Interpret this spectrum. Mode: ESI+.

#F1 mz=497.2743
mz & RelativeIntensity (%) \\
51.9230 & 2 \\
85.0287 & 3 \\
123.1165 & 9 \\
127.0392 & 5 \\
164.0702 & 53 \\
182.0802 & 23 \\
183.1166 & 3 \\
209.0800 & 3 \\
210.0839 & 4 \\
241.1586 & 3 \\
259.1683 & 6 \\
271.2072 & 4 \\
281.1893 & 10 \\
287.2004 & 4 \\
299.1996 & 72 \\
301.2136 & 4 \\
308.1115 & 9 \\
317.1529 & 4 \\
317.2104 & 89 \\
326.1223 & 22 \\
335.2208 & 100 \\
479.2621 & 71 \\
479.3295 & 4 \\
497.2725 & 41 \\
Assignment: Best ion formula, uncertain: C26H41O9+. (p = 0.59). RT = 4.5 min.
Peak formulas, by exact mass: 497.2725 = C26H41O9+ (precursor) | 479.2621 = C26H39O8+ (H2O lost) | 335.2208 = C20H31O4+ (C6H10O5 lost) | 317.2104 = C20H29O3+ (C6H12O6 lost) | 299.1996 = C20H27O2+ (C6H14O7 lost) | 259.1683 = C17H23O2+ | 127.0392 = C6H7O3+ | 123.1165 = C9H15+

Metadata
Sample origin: Phoenix dactylifera
Instrument: Orbitrap Fusion
Material: stem
Setting: botanical garden, adult live plants
Data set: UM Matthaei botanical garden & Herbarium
Keywords: Plant peptides
Accession: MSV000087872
